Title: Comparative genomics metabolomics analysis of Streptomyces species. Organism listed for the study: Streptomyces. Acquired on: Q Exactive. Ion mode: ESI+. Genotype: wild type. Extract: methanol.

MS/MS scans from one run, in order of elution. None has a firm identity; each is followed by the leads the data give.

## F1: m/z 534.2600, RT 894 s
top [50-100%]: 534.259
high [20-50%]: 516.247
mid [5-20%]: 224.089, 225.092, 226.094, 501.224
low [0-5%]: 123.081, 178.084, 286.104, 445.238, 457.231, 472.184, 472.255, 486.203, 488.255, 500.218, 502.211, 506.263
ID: Tentative composition C30H36N3O6+.

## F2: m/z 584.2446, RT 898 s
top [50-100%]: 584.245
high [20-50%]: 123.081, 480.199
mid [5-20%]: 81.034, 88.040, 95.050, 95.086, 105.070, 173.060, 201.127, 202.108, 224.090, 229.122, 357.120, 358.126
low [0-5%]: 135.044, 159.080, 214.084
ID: Small ions: 123.081 C8H11O+, 105.070 C8H9+, 95.086 C7H11+, 95.050 C6H7O+, 88.040 C3H6NO2+, 81.034 C5H5O+. No confident formula. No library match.

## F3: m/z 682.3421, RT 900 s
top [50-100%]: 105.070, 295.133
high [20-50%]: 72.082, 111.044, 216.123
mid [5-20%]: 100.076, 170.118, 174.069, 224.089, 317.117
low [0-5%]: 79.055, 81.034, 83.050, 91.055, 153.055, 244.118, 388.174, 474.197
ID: Small ions: 170.118 C9H16NO2+, 111.044 C6H7O2+, 105.070 C8H9+, 100.076 C5H10NO+. No confident formula. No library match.

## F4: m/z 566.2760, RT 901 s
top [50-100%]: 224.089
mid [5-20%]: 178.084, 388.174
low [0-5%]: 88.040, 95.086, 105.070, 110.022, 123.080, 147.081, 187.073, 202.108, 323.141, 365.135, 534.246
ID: Formula candidates: C27H45NNaO8S+ 0.11. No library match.

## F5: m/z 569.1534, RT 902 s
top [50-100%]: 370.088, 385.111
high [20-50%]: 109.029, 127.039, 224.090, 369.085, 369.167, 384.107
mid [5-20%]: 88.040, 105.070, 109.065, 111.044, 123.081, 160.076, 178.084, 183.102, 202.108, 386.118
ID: Small ions: 127.039 C6H7O3+, 123.081 C8H11O+, 111.044 C6H7O2+, 109.065 C7H9O+, 109.029 C6H5O2+, 105.070 C8H9+, 88.040 C3H6NO2+. Formula candidates: C29H26N2NaO9+ 0.11. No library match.

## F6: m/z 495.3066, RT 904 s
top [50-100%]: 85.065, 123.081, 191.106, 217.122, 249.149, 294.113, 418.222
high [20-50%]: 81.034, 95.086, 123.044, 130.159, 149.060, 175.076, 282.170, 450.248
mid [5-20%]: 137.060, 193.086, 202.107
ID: Small ions: 130.159 C8H20N+, 123.081 C8H11O+, 123.044 C7H7O2+, 95.086 C7H11+, 85.065 C5H9O+, 81.034 C5H5O+. Formula candidates: C26H43N2O7+ 0.45. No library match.

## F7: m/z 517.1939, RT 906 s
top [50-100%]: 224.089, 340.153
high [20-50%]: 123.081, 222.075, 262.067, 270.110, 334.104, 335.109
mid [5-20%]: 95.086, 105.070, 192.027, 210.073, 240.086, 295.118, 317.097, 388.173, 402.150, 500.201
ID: Small ions: 123.081 C8H11O+, 105.070 C8H9+, 95.086 C7H11+. No confident formula. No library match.

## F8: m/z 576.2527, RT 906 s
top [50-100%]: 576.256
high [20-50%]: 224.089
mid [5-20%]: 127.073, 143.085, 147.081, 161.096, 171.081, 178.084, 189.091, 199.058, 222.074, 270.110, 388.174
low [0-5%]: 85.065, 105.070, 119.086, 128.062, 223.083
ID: Small ions: 143.085 C11H11+, 119.086 C9H11+, 105.070 C8H9+, 85.065 C5H9O+. No confident formula. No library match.

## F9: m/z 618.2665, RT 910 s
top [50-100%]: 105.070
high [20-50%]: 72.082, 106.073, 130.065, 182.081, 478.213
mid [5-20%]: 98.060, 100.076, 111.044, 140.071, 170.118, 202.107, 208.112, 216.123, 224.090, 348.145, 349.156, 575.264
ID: Small ions: 170.118 C9H16NO2+, 140.071 C7H10NO2+, 130.065 C9H8N+, 111.044 C6H7O2+, 105.070 C8H9+, 100.076 C5H10NO+, 98.060 C5H8NO+, 72.082 C4H10N+. No confident formula. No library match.

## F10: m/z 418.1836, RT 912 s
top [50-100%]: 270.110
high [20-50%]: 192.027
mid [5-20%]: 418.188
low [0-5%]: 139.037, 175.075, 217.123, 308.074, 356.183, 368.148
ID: C20H29NNaO7+; most likely C20H29NO7 as [M+Na]+. No structure assigned. Confidence 0.89.
Peak assignments: m/z 192.027 C7H7NNaO4+; m/z 270.110 C14H17NNaO3+ loss of C6H12O4; m/z 356.183 C19H27NNaO4+ loss of CH2O3; m/z 418.188 C20H29NNaO7+ precursor

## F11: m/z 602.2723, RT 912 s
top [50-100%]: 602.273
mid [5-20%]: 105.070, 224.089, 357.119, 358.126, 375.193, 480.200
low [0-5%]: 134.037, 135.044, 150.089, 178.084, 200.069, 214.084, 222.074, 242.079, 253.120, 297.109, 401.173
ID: Small ions: 105.070 C8H9+. Formula candidates: C33H41NNaO8+ 0.14. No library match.

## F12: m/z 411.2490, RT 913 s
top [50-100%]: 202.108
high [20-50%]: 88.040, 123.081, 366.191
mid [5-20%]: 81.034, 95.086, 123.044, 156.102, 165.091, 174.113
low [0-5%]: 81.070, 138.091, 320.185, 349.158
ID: Mass differences fit C2H7N to 366.191. Formula candidates: C21H35N2O6+ 0.73. If C21H35N2O6+: fragment formulas: 366.191 C19H28NO6+, 202.108 C9H16NO4+, 174.113 C8H16NO3+, 165.091 C10H13O2+, 156.102 C8H14NO2+, 123.081 C8H11O+, 123.044 C7H7O2+, 95.086 C7H11+, 88.040 C3H6NO2+, 81.034 C5H5O+. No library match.

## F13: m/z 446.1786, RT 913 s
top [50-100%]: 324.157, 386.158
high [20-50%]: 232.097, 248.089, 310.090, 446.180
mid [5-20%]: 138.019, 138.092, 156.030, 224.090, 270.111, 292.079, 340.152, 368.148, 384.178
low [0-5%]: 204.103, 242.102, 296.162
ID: Tentative composition C21H29NNaO8+. Confidence 0.58.
Peak assignments: m/z 138.019 C6H4NO3+; m/z 138.092 C8H12NO+; m/z 156.030 C6H6NO4+; m/z 224.090 C9H15NNaO4+; m/z 232.097 C13H14NO3+; m/z 242.102 C11H16NO5+; m/z 248.089 C11H15NNaO4+ loss of C10H14O4; m/z 270.111 C14H17NNaO3+ loss of C7H12O5; m/z 292.079 C12H15NNaO6+ loss of C9H14O2; m/z 296.162 C17H23NNaO2+ loss of C4H6O6; m/z 310.090 C12H17NNaO7+ loss of C9H12O; m/z 324.157 C18H23NNaO3+ loss of C3H6O5; m/z 340.152 C18H23NNaO4+ loss of C3H6O4; m/z 368.148 C19H23NNaO5+ loss of C2H6O3; m/z 384.178 C20H27NNaO5+ loss of CH2O3; m/z 386.158 C19H25NNaO6+ loss of C2H4O2; m/z 446.180 C21H29NNaO8+ precursor

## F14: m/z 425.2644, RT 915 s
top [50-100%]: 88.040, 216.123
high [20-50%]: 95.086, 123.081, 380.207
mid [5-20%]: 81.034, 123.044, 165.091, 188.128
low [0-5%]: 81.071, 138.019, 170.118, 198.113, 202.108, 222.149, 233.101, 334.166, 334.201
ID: Mass differences fit C2H7N to 380.207. Formula candidates: C22H37N2O6+ 0.65. If C22H37N2O6+: assigned ions: 380.207 C20H30NO6+, 216.123 C10H18NO4+, 202.108 C9H16NO4+, 188.128 C9H18NO3+, 170.118 C9H16NO2+, 165.091 C10H13O2+, 123.081 C8H11O+, 123.044 C7H7O2+, 95.086 C7H11+, 88.040 C3H6NO2+, 81.034 C5H5O+. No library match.

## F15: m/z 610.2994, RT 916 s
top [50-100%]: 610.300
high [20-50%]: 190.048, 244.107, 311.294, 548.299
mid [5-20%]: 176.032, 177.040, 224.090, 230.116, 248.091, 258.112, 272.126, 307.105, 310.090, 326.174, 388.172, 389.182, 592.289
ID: Mass differences fit H2O to 592.289. No confident formula. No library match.
